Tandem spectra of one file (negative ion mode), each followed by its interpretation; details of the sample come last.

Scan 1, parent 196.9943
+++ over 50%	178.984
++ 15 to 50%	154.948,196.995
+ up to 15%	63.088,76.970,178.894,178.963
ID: Likely inorganic or metal-containing ion. Retention time: 0.1 min. CE 40.

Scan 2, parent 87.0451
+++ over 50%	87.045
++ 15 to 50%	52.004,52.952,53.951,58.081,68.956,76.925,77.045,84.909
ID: Tentative composition C4H7O2-. Some main peaks are unassigned, so the spectrum may be mixed. The spectrum may be mixed. Retention time: 0.1 min. CE 30.

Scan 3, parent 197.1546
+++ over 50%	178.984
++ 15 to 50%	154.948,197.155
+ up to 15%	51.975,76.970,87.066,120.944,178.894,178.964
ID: Tentative composition C12H21O2-. Some main peaks are unassigned, so the spectrum may be mixed. The spectrum may be mixed. Retention time: 0.1 min. CE 40.

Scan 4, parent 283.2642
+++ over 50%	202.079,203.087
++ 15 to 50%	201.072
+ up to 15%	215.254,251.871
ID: The ion is C18H35O2-. Some main peaks are unassigned, so the spectrum may be mixed. Retention time: 0.2 min. CE 40.

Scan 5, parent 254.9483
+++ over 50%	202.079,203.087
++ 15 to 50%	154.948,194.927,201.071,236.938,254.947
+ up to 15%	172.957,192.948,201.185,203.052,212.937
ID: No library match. Formula: undetermined. The spectrum may be mixed. Retention time: 0.2 min. CE 40.

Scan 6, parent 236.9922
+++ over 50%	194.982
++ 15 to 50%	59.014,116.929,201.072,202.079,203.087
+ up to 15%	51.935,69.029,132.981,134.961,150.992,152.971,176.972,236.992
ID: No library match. Formula: undetermined. Precursor loses C2H2O to 194.982. Small ions: 59.014 C2H3O2-. Retention time: 0.2 min. CE 40.

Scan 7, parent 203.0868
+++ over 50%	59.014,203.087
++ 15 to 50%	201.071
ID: The ion is C16H11-. Possibly formed in the source. The spectrum may be mixed. Retention time: 0.3 min. CE 40.

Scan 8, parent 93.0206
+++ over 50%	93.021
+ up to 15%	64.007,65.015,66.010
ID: Ion C3HN4-, likely [M-H]- of C3H2N4; structure open. Retention time: 0.3 min. CE 40.

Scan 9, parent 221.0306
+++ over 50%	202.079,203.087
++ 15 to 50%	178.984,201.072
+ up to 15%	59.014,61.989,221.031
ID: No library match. Formula: undetermined. Small ions: 59.014 C2H3O2-. The spectrum may be mixed. Retention time: 0.3 min. CE 50.

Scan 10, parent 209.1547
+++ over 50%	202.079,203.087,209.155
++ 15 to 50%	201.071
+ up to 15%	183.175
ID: Tentative composition C13H21O2-. Possibly formed in the source. Some main peaks are unassigned, so the spectrum may be mixed. Retention time: 0.3 min. CE 40.

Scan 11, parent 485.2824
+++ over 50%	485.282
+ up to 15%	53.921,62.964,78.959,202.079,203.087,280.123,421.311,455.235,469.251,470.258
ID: Tentative composition C29H42O4P-. Class: Organic phosphoric acids and derivatives. Retention time: 0.3 min. CE 40.
Assigned peaks: 485.282 C29H42O4P- (precursor) | 469.251 C28H38O4P- | 455.235 C27H36O4P- | 280.123 C15H21O3P-• | 78.959 O3P-

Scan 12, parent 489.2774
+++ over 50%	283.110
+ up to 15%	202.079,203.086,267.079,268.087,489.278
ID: Ion C28H42O5P-, likely [M-H]- of C28H43O5P; structure open. Retention time: 0.3 min. CE 40.
Assigned peaks: 489.278 C28H42O5P- (precursor) | 283.110 C14H20O4P- | 267.079 C13H16O4P-

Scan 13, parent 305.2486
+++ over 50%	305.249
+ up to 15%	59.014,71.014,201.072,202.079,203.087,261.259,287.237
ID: The ion is C20H33O2-. Possibly formed in the source. Retention time: 0.4 min. CE 40.

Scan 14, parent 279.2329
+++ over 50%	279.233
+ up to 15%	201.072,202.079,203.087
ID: Tentative composition C18H31O2-. Retention time: 0.4 min. CE 40.

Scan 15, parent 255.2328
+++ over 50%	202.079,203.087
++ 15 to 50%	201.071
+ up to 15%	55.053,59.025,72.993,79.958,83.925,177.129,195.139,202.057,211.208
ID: The ion is C16H31O2-. Possibly formed in the source. Some main peaks are unassigned, so the spectrum may be mixed. Retention time: 0.4 min. CE 40.

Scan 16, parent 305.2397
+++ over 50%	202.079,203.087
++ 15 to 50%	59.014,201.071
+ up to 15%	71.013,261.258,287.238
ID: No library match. Formula: undetermined. Small ions: 71.013 C3H3O2-, 59.014 C2H3O2-. The spectrum may be mixed. Retention time: 0.4 min. CE 40.

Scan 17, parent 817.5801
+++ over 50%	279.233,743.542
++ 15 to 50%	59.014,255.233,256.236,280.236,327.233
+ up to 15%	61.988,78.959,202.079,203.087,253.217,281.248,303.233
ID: Likely the lipid PC 34:2 (C42H80NO8P, [M+CH3COO]-). What was isolated is the M+1 isotope of that ion. Retention time: 0.4 min. CE 40.

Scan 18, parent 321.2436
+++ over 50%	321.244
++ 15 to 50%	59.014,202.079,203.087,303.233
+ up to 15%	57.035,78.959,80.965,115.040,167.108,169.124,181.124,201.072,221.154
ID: The ion is C20H33O3-. Retention time: 0.4 min. CE 40.

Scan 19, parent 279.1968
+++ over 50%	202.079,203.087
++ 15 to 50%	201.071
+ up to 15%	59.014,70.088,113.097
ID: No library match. Formula: undetermined. Small ions: 113.097 C7H13O-, 59.014 C2H3O2-. The spectrum may be mixed. Retention time: 0.4 min. CE 40.

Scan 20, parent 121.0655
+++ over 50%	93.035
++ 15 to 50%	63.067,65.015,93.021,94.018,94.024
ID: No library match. Formula: undetermined. Precursor loses C2H4 to 93.035. Small ions: 93.035 C6H5O-. Often a marker: 93.035 (phenolate); isomers are possible. Retention time: 0.5 min. CE 40.

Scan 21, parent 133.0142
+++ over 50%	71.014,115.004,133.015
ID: Likely Malic acid, O=C(O)CC(O)C(=O)O (C4H6O5, [M-H]-). Retention time: 0.5 min. CE 40.
Assigned peaks: 133.015 C4H5O5- (precursor) | 115.004 C4H3O4- | 71.014 C3H3O2-
Ranked candidates for C4H6O5 [M-H]-: Malic acid, O=C(O)CC(O)C(=O)O (0.82) | 2,3-dihydroxy-4-oxobutanoic acid, O=CC(O)C(O)C(=O)O (0.03) | not listed (0.15)

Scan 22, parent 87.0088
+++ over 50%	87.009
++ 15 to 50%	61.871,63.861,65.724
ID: Tentative composition C3H3O3-. Another ion of the same compound would help confirm this. Retention time: 0.6 min. CE 20.

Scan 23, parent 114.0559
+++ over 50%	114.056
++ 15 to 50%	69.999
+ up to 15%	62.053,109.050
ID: Tentative composition C5H8NO2-. Retention time: 0.6 min. CE 40.

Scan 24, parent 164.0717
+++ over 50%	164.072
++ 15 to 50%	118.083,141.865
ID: Tentative composition C9H10NO2-. Possibly formed in the source. Retention time: 0.7 min. CE 10.

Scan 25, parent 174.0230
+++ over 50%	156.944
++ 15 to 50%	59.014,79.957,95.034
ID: The ion is C6H8NO3S-. A better scan would help confirm this. Some main peaks are unassigned, so the spectrum may be mixed. Retention time: 0.7 min. CE 30.

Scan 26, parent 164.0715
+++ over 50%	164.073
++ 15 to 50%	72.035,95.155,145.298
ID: Tentative composition C9H10NO2-. Possibly formed in the source. Retention time: 0.8 min. CE 10.

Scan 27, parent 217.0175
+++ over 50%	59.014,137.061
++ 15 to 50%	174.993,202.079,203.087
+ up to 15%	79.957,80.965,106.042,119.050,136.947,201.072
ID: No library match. Formula: undetermined. Precursor loses SO3 to 137.061. Small ions: 59.014 C2H3O2-. The spectrum may be mixed. Retention time: 0.9 min. CE 40.

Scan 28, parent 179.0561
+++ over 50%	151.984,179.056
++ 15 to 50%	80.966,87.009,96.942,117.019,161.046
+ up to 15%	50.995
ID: Ion C6H11O6-, likely [M-H]- of C6H12O6; structure open. The spectrum may be mixed. Retention time: 1.0 min. CE 30.

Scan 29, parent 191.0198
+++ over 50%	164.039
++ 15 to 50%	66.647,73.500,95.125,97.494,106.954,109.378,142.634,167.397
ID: Tentative composition C6H7O7-. Some main peaks are unassigned, so the spectrum may be mixed. The spectrum may be mixed. Retention time: 1.0 min. CE 30.

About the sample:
MS platform: Thermo Orbitrap Exploris 120
Run type: pooled QC
Sample: material: Colon; chromatography: HILIC; Premier ZHILIC column (2.1 × 100 mm, 1.7 μm)
Project: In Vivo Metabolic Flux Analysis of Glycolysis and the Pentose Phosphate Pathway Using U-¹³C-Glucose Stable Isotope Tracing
